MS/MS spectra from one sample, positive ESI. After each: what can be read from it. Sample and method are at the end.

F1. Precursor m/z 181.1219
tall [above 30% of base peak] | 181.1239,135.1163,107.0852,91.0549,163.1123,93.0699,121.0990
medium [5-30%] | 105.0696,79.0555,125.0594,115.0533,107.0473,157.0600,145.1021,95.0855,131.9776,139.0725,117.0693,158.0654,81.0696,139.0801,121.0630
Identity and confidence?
Losses from the precursor: H2O to 163.1123, 2 H2O to 145.1021, CH2O2 to 135.1163, C4H8 to 125.0594. Candidate ion formulas, none certain: C11H17O2+ (63% of fragment height). Under C11H17O2+: assigned ions: 163.1123 C11H15O+, 145.1021 C11H13+, 135.1163 C10H15+, 125.0594 C7H9O2+, 117.0693 C9H9+, 115.0533 C9H7+, 107.0852 C8H11+, 105.0696 C8H9+, 95.0855 C7H11+, 93.0699 C7H9+, 91.0549 C7H7+, 81.0696 C6H9+. Retention time: 480 s.

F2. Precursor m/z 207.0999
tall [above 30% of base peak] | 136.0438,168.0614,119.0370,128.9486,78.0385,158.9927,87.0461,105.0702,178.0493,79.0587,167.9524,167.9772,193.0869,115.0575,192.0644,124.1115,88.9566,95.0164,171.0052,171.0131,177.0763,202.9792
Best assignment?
Tentative composition C10H16NaO3+. This ion alone may not settle the call. Some main peaks are unassigned, so the spectrum may be mixed. Retention time: 484 s.

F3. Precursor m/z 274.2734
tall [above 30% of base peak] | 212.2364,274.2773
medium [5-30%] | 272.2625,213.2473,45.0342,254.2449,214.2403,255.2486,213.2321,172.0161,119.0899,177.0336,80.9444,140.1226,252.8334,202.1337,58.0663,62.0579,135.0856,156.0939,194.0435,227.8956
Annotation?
By mass alone: 45.0342 C2H5O+. Retention time: 484 s.

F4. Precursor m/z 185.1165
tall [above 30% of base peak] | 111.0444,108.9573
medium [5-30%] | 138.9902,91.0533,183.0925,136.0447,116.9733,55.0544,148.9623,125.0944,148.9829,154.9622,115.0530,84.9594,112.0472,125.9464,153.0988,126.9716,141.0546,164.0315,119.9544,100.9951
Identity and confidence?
Composition C10H17O3+; not identified further. Some main peaks are unassigned, so the spectrum may be mixed. Retention time: 486 s.

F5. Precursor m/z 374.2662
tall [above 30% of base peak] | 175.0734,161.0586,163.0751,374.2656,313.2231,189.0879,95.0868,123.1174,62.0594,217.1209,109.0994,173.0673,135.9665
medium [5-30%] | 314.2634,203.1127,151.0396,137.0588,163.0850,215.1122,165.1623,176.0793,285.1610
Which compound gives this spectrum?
By mass alone: 123.1174 C9H15+, 62.0594 C2H8NO+. Retention time: 493 s.

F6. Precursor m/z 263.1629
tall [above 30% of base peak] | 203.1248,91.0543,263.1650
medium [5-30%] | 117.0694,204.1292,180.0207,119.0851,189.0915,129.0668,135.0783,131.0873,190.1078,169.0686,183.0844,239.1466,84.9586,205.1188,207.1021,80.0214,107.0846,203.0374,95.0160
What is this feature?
Tentative composition C16H23O3+. Some main peaks are unassigned, so the spectrum may be mixed. Retention time: 498 s.

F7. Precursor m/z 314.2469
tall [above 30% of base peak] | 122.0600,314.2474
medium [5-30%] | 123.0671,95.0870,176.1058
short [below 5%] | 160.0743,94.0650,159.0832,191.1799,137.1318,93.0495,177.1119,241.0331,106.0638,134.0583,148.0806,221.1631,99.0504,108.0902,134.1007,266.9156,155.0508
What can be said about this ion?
Candidate ion formulas, none certain: C21H32NO+ (40% of fragment height). Top candidate: [M+H]+ of C21H31NO. Under C21H32NO+: assigned ions: 191.1799 C14H23+, 137.1318 C10H17+, 122.0600 C7H8NO+, 94.0650 C6H8N+. Retention time: 503 s.

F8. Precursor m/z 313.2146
tall [above 30% of base peak] | 123.0437 [C7H7O2+ (C14H22 lost)],122.0596
medium [5-30%] | 163.1477 [C12H19+ (C9H10O2 lost)],119.0845 [C9H11+ (C12H18O2 lost)],149.0592 [C9H9O2+ (C12H20 lost)],191.1797 [C14H23+ (C7H6O2 lost)],189.1640 [C14H21+ (C7H8O2 lost)],95.0864 [C7H11+],123.0663,175.1515,171.0265,121.0998,109.1003 [C8H13+],117.0738,135.1174 [C10H15+ (C11H14O2 lost)],177.1708,295.2455,160.0788,164.1544,143.0343,91.0539 [C7H7+],124.0446
What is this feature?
Likely formula C21H28O2 ([M+H]+, ion C21H29O2+). Retention time: 509 s.

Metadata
Source: Dictyotales
Mass spectrometer: UHPLC-ESI-MS qTof
Preparation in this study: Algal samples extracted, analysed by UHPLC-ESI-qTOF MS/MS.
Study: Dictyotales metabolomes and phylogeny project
